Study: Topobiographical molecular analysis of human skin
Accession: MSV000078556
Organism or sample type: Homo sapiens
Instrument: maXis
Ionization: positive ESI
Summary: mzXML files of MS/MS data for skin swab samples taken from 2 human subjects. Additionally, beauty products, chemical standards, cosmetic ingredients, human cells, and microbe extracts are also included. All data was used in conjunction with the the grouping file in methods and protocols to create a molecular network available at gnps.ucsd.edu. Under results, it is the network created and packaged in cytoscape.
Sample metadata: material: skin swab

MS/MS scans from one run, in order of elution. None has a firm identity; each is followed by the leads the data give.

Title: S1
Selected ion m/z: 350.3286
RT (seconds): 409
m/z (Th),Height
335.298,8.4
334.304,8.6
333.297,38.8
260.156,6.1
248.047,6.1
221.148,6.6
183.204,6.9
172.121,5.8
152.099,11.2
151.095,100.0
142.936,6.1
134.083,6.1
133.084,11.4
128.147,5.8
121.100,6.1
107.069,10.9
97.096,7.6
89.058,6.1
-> Tentatively 2-[2-(2-tridecoxyethoxy)ethoxy]ethanol, CCCCCCCCCCCCCOCCOCCOCCO or a related isomer (C19H40O4, [M+NH4]+). Likely class: Organooxygen compounds. Estimated probability 0.50.
Structure candidates for C19H40O4 [M+NH4]+, most likely first: 2-[2-(2-tridecoxyethoxy)ethoxy]ethanol, CCCCCCCCCCCCCOCCOCCOCCO (22%); none of these (78%)
Peak assignments: 333.297 C19H41O4+; 151.095 C6H15O4+; 121.100 C9H13+; 107.069 C4H11O3+

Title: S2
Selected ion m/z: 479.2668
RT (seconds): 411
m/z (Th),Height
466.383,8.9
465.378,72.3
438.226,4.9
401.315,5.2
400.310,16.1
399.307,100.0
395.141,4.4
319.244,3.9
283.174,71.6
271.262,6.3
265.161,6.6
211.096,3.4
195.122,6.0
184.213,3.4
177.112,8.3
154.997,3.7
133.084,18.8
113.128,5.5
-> Tentatively CCCCCCCCCCCCCOCCOCCOCCOCCOS(=O)(=O)O or a related isomer (C21H44O8S, [M+Na]+). Likely class: Organic sulfuric acids and derivatives. Estimated probability 0.51.
Structure candidates for C21H44O8S [M+Na]+, most likely first: CCCCCCCCCCCCCOCCOCCOCCOCCOS(=O)(=O)O (51%); none of these (49%)
Peak assignments: 399.307 C21H44NaO5+; 283.174 C12H27O7+; 271.262 C17H35O2+; 265.161 C12H25O6+; 195.122 C8H19O5+; 177.112 C8H17O4+; 133.084 C6H13O3+

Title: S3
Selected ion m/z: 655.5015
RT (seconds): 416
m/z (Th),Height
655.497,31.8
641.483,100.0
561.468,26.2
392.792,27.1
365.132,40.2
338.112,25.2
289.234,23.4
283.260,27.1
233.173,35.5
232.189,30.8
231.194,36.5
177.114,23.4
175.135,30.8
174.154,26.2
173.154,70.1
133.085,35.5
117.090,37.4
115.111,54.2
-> Ion C34H71O11+, likely [M+H]+ of C34H70O11; structure open. Likely class: Organooxygen compounds. A better scan would help confirm this. Estimated probability 0.82.
Structure candidates for C34H70O11 [M+H]+, most likely first: CCCCOC(C)COC(C)COC(C)COC(C)COC(C)COC(C)COC(C)COC(C)COC(C)COC(C)CO (19%); CCCCOCC(C)OCC(C)OCC(C)OCC(C)OCC(C)OCC(C)OCC(C)OCC(C)OCC(C)OCC(C)O (in silico) (5%); none of these (76%)
Peak assignments: 655.497 C34H71O11+ precursor; 641.483 C33H69O11+; 561.468 C32H65O7+; 289.234 C16H33O4+; 283.260 C18H35O2+; 233.173 C12H25O4+; 231.194 C13H27O3+; 173.154 C10H21O2+; 133.085 C6H13O3+; 117.090 C6H13O2+; 115.111 C7H15O+

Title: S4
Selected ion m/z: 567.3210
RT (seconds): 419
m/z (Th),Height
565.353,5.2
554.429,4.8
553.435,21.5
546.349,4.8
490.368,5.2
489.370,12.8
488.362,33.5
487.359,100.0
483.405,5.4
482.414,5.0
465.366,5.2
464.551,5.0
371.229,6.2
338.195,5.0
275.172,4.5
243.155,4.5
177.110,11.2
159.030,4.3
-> Tentatively CCCCCCCCCCCCCOCCOCCOCCOCCOCCOCCOS(=O)(=O)O or a related isomer (C25H52O10S, [M+Na]+). Likely class: Organic sulfuric acids and derivatives. Estimated probability 0.61.
Structure candidates for C25H52O10S [M+Na]+, most likely first: CCCCCCCCCCCCCOCCOCCOCCOCCOCCOCCOS(=O)(=O)O (61%); none of these (39%)
Peak assignments: 487.359 C25H52NaO7+; 371.229 C16H35O9+; 177.110 C8H17O4+; 159.030 C6H7O5+

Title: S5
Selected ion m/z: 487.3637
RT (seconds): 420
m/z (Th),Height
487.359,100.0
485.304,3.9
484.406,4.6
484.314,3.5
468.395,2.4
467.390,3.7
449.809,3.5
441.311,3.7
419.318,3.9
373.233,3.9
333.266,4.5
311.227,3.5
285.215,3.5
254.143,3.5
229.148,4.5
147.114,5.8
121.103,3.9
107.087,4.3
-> Ion formula probably C25H52NaO7+. This ion alone may not settle the call.

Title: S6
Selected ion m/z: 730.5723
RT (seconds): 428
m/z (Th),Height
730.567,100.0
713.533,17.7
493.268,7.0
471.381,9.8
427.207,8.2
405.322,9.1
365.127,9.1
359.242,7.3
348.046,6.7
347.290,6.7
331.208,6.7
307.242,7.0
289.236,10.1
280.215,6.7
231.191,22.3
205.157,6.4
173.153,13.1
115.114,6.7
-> Ion formula probably C37H80NO12+. This ion alone may not settle the call.

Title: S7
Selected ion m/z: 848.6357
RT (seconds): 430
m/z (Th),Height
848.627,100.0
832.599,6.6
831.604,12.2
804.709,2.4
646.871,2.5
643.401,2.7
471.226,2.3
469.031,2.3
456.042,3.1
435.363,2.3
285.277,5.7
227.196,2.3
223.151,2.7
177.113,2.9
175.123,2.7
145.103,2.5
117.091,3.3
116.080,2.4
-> Ion formula C42H90NO15+; adduct and structure open. A better scan would help confirm this.

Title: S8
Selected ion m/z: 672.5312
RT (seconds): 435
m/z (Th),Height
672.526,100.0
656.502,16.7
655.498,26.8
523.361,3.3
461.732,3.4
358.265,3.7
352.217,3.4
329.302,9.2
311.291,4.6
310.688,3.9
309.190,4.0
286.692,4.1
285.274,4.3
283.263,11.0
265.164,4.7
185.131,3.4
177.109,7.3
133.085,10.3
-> Ion C34H74NO11+, likely [M+NH4]+ of C34H70O11; structure open. A better scan would help confirm this. Estimated probability 0.72.
Structure candidates for C34H70O11 [M+NH4]+, most likely first: CCCCCCCCCCCCCCOCCOCCOCCOCCOCCOCCOCCOCCOCCOCCO (30%); none of these (70%)
Peak assignments: 672.526 C34H74NO11+ precursor; 655.498 C34H71O11+; 329.302 C20H41O3+; 311.291 C20H39O2+; 309.190 C14H29O7+; 285.274 C18H37O2+; 283.263 C18H35O2+; 265.164 C12H25O6+; 185.131 C14H17+; 177.109 C8H17O4+; 133.085 C6H13O3+

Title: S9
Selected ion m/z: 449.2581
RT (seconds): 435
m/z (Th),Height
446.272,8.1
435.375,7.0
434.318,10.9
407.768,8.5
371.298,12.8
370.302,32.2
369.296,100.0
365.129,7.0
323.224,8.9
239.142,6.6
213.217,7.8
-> [M+Na]+ of C20H42O7S; probably 2-[2-(2-tetradecoxyethoxy)ethoxy]ethyl hydrogen sulfate, CCCCCCCCCCCCCCOCCOCCOCCOS(=O)(=O)O or a near isomer. Likely class: Organic sulfuric acids and derivatives. Estimated probability 0.76.
Structure candidates for C20H42O7S [M+Na]+, most likely first: 2-[2-(2-tetradecoxyethoxy)ethoxy]ethyl hydrogen sulfate, CCCCCCCCCCCCCCOCCOCCOCCOS(=O)(=O)O (76%); none of these (24%)
Peak assignments: 369.296 C20H42NaO4+; 323.224 C16H35O4S+

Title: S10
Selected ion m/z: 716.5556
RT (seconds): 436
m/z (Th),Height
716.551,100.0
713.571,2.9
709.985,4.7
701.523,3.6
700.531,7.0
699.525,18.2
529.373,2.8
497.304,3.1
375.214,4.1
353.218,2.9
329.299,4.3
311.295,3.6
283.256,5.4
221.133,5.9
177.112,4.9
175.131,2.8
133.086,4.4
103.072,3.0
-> Ion C36H78NO12+, likely [M+NH4]+ of C36H74O12; structure open. A better scan would help confirm this. Estimated probability 0.72.
Structure candidates for C36H74O12 [M+NH4]+, most likely first: CCCCCCCCCCCCCCOCCOCCOCCOCCOCCOCCOCCOCCOCCOCCOCCO (27%); none of these (73%)
Peak assignments: 716.551 C36H78NO12+ precursor; 699.525 C36H75O12+; 375.214 C22H31O5+; 311.295 C20H39O2+; 221.133 C17H17+; 177.112 C8H17O4+; 175.131 C9H19O3+; 133.086 C6H13O3+

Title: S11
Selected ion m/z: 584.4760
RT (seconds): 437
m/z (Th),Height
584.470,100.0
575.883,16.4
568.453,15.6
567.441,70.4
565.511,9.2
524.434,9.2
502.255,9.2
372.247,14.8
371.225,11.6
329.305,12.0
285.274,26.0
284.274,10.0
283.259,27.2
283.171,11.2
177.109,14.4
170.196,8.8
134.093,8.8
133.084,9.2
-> Tentatively CCCCCCCCCCCCCCOCCOCCOCCOCCOCCOCCOCCOCCO or a related isomer (C30H62O9, [M+NH4]+). Likely class: Organooxygen compounds. A better scan would help confirm this. Estimated probability 0.62.
Structure candidates for C30H62O9 [M+NH4]+, most likely first: CCCCCCCCCCCCCCOCCOCCOCCOCCOCCOCCOCCOCCO (62%); none of these (38%)
Peak assignments: 584.470 C30H66NO9+ precursor; 567.441 C30H63O9+; 371.225 C16H35O9+; 285.274 C18H37O2+; 283.259 C18H35O2+; 133.084 C6H13O3+

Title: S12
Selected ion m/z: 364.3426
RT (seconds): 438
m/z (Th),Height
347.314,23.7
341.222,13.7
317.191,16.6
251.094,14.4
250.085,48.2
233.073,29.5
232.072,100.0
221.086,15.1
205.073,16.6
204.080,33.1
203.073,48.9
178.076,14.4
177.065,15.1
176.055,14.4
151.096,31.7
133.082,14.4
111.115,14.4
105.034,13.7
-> Ion formula C20H46NO4+; adduct and structure open. A better scan would help confirm this. Some main peaks are unassigned, so the spectrum may be mixed.

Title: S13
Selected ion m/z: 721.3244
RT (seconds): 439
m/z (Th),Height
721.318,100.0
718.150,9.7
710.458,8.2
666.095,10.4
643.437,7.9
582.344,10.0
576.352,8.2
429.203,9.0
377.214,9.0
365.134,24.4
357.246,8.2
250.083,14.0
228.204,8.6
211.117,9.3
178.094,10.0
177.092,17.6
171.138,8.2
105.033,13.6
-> Ion formula probably C38H50NaO12+. A better scan would help confirm this. Estimated probability 0.72.
Peak assignments: 721.318 C38H50NaO12+ precursor; 211.117 C8H19O6+; 177.092 C11H13O2+; 171.138 C10H19O2+; 105.033 C7H5O+

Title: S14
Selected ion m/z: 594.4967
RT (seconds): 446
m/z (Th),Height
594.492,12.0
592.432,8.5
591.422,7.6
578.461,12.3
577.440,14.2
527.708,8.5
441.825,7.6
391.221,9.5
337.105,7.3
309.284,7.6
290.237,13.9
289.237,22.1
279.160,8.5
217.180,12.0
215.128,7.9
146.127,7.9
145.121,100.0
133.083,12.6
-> Ion C32H68NO8+, likely [M+NH4]+ of C32H64O8; structure open. Likely class: Organooxygen compounds. A better scan would help confirm this. Estimated probability 0.82.
Structure candidates for C32H64O8 [M+NH4]+, most likely first: 1,6,11,16,21,26,31,36-octaoxacyclotetracontane, C1CCOCCCCOCCCCOCCCCOCCCCOCCCCOCCCCOCCCCOC1 (31%); none of these (69%)
Peak assignments: 594.492 C32H68NO8+ precursor; 578.461 C31H64NO8+; 289.237 C16H33O4+; 217.180 C12H25O3+; 215.128 C11H19O4+; 145.121 C8H17O2+

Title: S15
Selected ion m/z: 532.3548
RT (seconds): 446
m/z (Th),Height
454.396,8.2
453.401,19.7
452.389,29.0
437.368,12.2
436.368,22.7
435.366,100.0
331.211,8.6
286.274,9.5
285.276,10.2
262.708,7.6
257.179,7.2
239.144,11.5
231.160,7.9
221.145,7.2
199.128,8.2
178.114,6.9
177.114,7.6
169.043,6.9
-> Ion formula probably C24H54NO9S+. A better scan would help confirm this. Estimated probability 0.71.
Structure candidates for C24H50O9S [M+NH4]+, most likely first: CCCCCCCCCCCCCCOCCOCCOCCOCCOCCOS(=O)(=O)O (33%); none of these (67%)
Peak assignments: 435.366 C24H51O6+; 286.274 C17H36NO2+; 285.276 C18H37O2+
